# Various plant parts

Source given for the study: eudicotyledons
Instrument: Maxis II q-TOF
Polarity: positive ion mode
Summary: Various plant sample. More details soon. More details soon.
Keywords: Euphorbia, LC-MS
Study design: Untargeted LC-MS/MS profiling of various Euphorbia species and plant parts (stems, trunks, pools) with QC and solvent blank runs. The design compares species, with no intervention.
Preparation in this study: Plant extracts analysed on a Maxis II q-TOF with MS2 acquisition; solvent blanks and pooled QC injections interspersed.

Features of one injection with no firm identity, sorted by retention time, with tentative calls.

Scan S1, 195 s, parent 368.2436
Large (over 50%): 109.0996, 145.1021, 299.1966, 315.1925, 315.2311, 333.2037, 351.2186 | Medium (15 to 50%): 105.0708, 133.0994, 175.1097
Ion formula probably C20H34NO5+. Estimated probability 0.81.
Peak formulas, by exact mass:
105.0708 C8H9+
109.0996 C8H13+
133.0994 C10H13+
145.1021 C11H13+
175.1097 C12H15O+
315.1925 C20H27O3+ (2 H2O + NH3 lost)
333.2037 C20H29O4+ (H2O + NH3 lost)
351.2186 C20H31O5+ (NH3 lost)

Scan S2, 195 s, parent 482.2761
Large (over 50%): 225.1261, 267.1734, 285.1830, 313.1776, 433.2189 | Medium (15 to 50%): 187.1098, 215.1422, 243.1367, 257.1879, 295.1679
C25H40NO8+; most likely C25H36O8 as [M+NH4]+. No structure assigned. Estimated probability 0.98.
Candidates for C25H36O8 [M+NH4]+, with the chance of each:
Chagreslactone, COC12CC3C(C(C)C1=CC(=O)O2)C(O)C(OC(C)=O)C1C(C)(COC(C)=O)CCCC31C, p=0.10
something else, p=0.90
Peak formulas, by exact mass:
187.1098 C13H15O+
215.1422 C15H19O+
225.1261 C16H17O+
243.1367 C16H19O2+
257.1879 C18H25O+
285.1830 C19H25O2+
433.2189 C24H33O7+ (CH7NO lost)

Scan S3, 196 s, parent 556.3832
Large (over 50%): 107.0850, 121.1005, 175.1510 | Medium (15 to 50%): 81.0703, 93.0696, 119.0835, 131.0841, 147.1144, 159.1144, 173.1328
The ion is C30H54NO8+. Class: Prenol lipids. Estimated probability 0.99.
Peak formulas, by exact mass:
81.0703 C6H9+
93.0696 C7H9+
107.0850 C8H11+
119.0835 C9H11+
131.0841 C10H11+
173.1328 C13H17+

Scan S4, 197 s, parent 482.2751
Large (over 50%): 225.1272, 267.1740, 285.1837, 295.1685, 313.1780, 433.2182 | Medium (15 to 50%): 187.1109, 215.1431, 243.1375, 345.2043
C25H40NO8+; most likely C25H36O8 as [M+NH4]+. No structure assigned. Estimated probability 0.98.
Candidates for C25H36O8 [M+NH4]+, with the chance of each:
Chagreslactone, COC12CC3C(C(C)C1=CC(=O)O2)C(O)C(OC(C)=O)C1C(C)(COC(C)=O)CCCC31C, p=0.10
something else, p=0.90
Peak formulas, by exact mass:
187.1109 C13H15O+
215.1431 C15H19O+
225.1272 C16H17O+
243.1375 C16H19O2+
285.1837 C19H25O2+
345.2043 C21H29O4+
433.2182 C24H33O7+ (CH7NO lost)

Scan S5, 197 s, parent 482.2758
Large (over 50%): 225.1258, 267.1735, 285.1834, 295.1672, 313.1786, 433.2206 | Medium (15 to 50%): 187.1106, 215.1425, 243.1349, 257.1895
C25H40NO8+; most likely C25H36O8 as [M+NH4]+. No structure assigned. Estimated probability 0.99.
Candidates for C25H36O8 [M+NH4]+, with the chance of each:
Chagreslactone, COC12CC3C(C(C)C1=CC(=O)O2)C(O)C(OC(C)=O)C1C(C)(COC(C)=O)CCCC31C, p=0.10
something else, p=0.90
Peak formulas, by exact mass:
187.1106 C13H15O+
215.1425 C15H19O+
225.1258 C16H17O+
243.1349 C16H19O2+
257.1895 C18H25O+
285.1834 C19H25O2+
433.2206 C24H33O7+ (CH7NO lost)

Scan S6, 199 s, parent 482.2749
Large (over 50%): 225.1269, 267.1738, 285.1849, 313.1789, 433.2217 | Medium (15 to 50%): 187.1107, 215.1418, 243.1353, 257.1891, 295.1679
C25H40NO8+; most likely C25H36O8 as [M+NH4]+. No structure assigned. Estimated probability 0.98.
Candidates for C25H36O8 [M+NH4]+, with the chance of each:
Chagreslactone, COC12CC3C(C(C)C1=CC(=O)O2)C(O)C(OC(C)=O)C1C(C)(COC(C)=O)CCCC31C, p=0.10
something else, p=0.90
Peak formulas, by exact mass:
187.1107 C13H15O+
215.1418 C15H19O+
225.1269 C16H17O+
243.1353 C16H19O2+
257.1891 C18H25O+
285.1849 C19H25O2+
433.2217 C24H33O7+ (CH7NO lost)

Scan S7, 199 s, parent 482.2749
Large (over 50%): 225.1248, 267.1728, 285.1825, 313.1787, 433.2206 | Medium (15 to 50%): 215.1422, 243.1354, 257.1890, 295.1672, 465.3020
C25H40NO8+; most likely C25H36O8 as [M+NH4]+. No structure assigned. Estimated probability 0.98.
Candidates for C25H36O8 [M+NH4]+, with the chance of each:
Chagreslactone, COC12CC3C(C(C)C1=CC(=O)O2)C(O)C(OC(C)=O)C1C(C)(COC(C)=O)CCCC31C, p=0.10
something else, p=0.90
Peak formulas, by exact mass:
215.1422 C15H19O+
225.1248 C16H17O+
243.1354 C16H19O2+
257.1890 C18H25O+
285.1825 C19H25O2+
433.2206 C24H33O7+ (CH7NO lost)

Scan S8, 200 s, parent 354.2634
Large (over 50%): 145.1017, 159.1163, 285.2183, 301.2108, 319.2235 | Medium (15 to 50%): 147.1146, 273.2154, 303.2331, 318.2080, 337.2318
C20H36NO4+; most likely C20H32O4 as [M+NH4]+. No structure assigned.

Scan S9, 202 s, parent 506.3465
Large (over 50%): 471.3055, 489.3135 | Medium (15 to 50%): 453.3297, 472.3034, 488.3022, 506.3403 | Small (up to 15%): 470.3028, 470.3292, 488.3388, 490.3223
Ion formula probably C29H48NO6+.

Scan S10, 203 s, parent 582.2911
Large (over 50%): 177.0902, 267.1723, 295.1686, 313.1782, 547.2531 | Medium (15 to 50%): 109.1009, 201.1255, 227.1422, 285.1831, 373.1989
Precursor loses H2O + NH3 to 547.2531. Candidate ion formulas, none certain: C29H44NO11+ (score 0.17, explains 100%).

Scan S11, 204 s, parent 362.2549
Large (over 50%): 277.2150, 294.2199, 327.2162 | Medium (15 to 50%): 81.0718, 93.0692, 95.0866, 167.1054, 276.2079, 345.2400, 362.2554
C18H36NO6+; most likely C18H32O6 as [M+NH4]+. No structure assigned.

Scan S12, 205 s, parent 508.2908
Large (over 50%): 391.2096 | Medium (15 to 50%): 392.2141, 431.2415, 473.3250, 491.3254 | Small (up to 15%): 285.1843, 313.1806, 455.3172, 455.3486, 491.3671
Ion formula probably C27H42NO8+. Estimated probability 0.57.
Candidates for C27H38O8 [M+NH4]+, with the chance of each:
CC=C(C)C(=O)OC1CC(C)C(C)(C(O)CC2=CC(=O)OC2)C2CCCC3(CO3)C12COC(C)=O, p=0.13
CC=C(C)C(=O)OC1C(OC(C)=O)C2(C)OC3(CCC2(C)C2CCCC4(CO4)C12C)COC(=O)C3, p=0.10
CC=C(C)C(=O)OCC12C(OC(C)=O)CC(C)C(C)(CCC3=CC(=O)OC3)C1CCCC2C(=O)O, p=0.08
something else, p=0.69
Peak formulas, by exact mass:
285.1843 C19H25O2+
313.1806 C20H25O3+
391.2096 C22H31O6+
431.2415 C25H35O6+ (C2H7NO2 lost)

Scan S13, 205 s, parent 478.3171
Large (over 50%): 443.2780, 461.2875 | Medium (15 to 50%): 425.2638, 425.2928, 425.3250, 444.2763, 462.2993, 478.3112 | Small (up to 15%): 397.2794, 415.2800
Ion formula probably C27H44NO6+. Estimated probability 0.69.
Peak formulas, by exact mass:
415.2800 C26H39O4+ (CH5NO2 lost)
425.2638 C27H37O4+ (2 H2O + NH3 lost)
443.2780 C27H39O5+ (H2O + NH3 lost)
444.2763 C26H38NO5+ (CH6O lost)
461.2875 C27H41O6+ (NH3 lost)
478.3112 C27H44NO6+ (precursor)

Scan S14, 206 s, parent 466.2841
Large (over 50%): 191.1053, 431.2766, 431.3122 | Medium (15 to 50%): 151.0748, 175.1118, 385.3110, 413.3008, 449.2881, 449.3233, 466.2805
Ion formula probably C25H40NO7+. A better scan would help confirm this.

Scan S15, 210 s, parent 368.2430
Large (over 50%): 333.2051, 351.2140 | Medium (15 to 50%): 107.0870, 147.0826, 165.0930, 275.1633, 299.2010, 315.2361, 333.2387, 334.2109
Ion formula probably C20H34NO5+. Estimated probability 0.86.
Peak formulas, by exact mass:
107.0870 C8H11+
275.1633 C17H23O3+ (C3H11NO2 lost)
333.2051 C20H29O4+ (H2O + NH3 lost)
351.2140 C20H31O5+ (NH3 lost)

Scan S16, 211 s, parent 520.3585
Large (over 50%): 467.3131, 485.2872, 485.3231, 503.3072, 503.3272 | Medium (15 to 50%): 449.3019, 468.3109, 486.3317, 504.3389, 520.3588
Ion formula probably C30H48NO6+. What was isolated is the M+2 isotope of that ion.

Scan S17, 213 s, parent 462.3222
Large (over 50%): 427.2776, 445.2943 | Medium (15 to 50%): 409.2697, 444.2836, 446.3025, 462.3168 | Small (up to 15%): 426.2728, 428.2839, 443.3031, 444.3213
Precursor loses NH3 to 445.2943. Candidate ion formulas, none certain: C22H44N3O7+ (score 0.11, explains 84%).

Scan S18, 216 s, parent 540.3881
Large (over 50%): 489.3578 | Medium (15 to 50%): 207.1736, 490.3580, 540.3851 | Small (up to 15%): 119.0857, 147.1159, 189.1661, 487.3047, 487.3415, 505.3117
C30H54NO7+; most likely C30H50O7 as [M+NH4]+. No structure assigned.

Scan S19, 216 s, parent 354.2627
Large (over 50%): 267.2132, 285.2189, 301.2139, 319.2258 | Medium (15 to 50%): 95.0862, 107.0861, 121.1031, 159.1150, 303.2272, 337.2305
The ion is C20H36NO4+. Estimated probability 0.98.
Peak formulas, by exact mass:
95.0862 C7H11+
107.0861 C8H11+
159.1150 C12H15+
301.2139 C20H29O2+ (2 H2O + NH3 lost)
319.2258 C20H31O3+ (H2O + NH3 lost)

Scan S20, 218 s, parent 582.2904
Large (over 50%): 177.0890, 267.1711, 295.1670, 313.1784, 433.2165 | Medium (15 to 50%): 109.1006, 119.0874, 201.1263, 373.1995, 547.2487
Ion formula probably C29H44NO11+. Estimated probability 0.78.
Peak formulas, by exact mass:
109.1006 C8H13+
177.0890 C11H13O2+
201.1263 C14H17O+
267.1711 C19H23O+
295.1670 C20H23O2+
313.1784 C20H25O3+
373.1995 C22H29O5+
433.2165 C24H33O7+
547.2487 C29H39O10+ (H2O + NH3 lost)

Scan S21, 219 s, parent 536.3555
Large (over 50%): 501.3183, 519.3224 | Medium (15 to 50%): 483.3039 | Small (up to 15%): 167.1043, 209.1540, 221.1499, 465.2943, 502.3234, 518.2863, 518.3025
C30H50NO7+; most likely C30H46O7 as [M+NH4]+. No structure assigned. A better scan would help confirm this. Estimated probability 0.91.
Peak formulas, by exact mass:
167.1043 C10H15O2+
209.1540 C13H21O2+
465.2943 C30H41O4+ (H9NO3 lost)
483.3039 C30H43O5+ (2 H2O + NH3 lost)
501.3183 C30H45O6+ (H2O + NH3 lost)

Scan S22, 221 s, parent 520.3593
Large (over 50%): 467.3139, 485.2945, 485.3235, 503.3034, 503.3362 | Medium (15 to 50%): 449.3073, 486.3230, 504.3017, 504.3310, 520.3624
Ion formula probably C30H50NO6+. This ion alone may not settle the call. Estimated probability 0.72.
Peak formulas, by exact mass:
449.3073 C30H41O3+ (H9NO3 lost)
467.3139 C30H43O4+ (2 H2O + NH3 lost)
485.3235 C30H45O5+ (H2O + NH3 lost)
486.3230 C29H44NO5+ (CH6O lost)
503.3362 C30H47O6+ (NH3 lost)
504.3310 C29H46NO6+ (CH4 lost)
520.3624 C30H50NO6+ (precursor)

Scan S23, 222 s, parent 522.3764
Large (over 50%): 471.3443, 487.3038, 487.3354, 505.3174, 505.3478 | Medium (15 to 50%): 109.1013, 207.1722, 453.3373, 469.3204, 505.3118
The ion is C30H52NO6+. A better scan would help confirm this.

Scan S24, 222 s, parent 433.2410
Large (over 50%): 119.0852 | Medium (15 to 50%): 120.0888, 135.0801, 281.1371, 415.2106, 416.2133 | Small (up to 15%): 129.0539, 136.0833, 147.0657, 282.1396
Precursor loses NH3 to 416.2133. Candidate ion formulas, none certain: C20H34N4NaO5+ (score 0.23, explains 86%); C22H33N4O5+ (score 0.22, explains 82%).

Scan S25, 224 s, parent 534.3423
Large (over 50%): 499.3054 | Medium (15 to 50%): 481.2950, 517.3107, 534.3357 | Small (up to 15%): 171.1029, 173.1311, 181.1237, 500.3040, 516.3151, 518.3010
Ion formula probably C30H48NO7+. Estimated probability 0.57.
Peak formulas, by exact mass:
171.1029 C9H15O3+
173.1311 C13H17+
181.1237 C11H17O2+
481.2950 C30H41O5+ (2 H2O + NH3 lost)
499.3054 C30H43O6+ (H2O + NH3 lost)
500.3040 C29H42NO6+ (CH6O lost)
517.3107 C30H45O7+ (NH3 lost)
534.3357 C30H48NO7+ (precursor)

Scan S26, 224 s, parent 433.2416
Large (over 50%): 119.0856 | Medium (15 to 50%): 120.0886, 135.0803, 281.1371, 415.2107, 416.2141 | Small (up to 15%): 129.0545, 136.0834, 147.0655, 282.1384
Precursor loses NH3 to 416.2141. Candidate ion formulas, none certain: C22H33N4O5+ (score 0.25, explains 90%); C20H34N4NaO5+ (score 0.08, explains 87%).

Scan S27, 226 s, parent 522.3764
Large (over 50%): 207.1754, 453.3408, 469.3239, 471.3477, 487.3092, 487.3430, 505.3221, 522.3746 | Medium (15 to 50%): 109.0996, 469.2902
The ion is C30H52NO6+. A better scan would help confirm this.

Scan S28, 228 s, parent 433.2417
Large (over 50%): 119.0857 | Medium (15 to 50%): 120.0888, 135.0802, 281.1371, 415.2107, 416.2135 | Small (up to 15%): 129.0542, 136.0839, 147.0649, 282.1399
Precursor loses NH3 to 416.2135. Candidate ion formulas, none certain: C22H33N4O5+ (score 0.29, explains 88%); C20H34N4NaO5+ (score 0.16, explains 89%).

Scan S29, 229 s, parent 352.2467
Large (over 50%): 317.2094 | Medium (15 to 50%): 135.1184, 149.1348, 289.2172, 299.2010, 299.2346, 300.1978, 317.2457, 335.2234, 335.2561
Ion formula probably C20H34NO4+. Estimated probability 0.81.
Peak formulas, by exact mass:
289.2172 C19H29O2+ (CH5NO2 lost)
299.2010 C20H27O2+ (2 H2O + NH3 lost)
300.1978 C19H26NO2+ (CH8O2 lost)
317.2094 C20H29O3+ (H2O + NH3 lost)
335.2234 C20H31O4+ (NH3 lost)

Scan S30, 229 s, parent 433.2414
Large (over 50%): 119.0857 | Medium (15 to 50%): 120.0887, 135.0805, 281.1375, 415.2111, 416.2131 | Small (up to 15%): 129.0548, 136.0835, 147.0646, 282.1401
Precursor loses NH3 to 416.2131. Candidate ion formulas, none certain: C22H33N4O5+ (score 0.28, explains 84%); C20H34N4NaO5+ (score 0.18, explains 88%).

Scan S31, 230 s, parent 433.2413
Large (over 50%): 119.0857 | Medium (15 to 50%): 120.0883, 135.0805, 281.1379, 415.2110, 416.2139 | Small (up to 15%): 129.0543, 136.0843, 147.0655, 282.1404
Precursor loses NH3 to 416.2139. Candidate ion formulas, none certain: C22H33N4O5+ (score 0.30, explains 85%); C20H34N4NaO5+ (score 0.11, explains 89%).

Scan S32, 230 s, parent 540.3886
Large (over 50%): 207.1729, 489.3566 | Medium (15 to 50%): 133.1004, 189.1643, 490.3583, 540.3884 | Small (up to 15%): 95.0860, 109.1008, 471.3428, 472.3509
C30H54NO7+; most likely C30H50O7 as [M+NH4]+. No structure assigned.

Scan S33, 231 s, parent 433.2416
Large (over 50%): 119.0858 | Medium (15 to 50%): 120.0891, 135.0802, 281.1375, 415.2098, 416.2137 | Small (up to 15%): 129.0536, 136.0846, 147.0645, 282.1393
Precursor loses NH3 to 416.2137. Low-mass fragments fit 119.0858 C9H11+. Candidate ion formulas, none certain: C22H33N4O5+ (score 0.26, explains 81%); C20H34N4NaO5+ (score 0.13, explains 82%).

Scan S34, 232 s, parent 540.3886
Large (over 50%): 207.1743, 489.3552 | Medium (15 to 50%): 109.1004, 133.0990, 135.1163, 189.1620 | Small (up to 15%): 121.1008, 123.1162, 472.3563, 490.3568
C30H54NO7+; most likely C30H50O7 as [M+NH4]+. No structure assigned. Estimated probability 0.97.
Peak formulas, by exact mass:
109.1004 C8H13+
133.0990 C10H13+
207.1743 C14H23O+
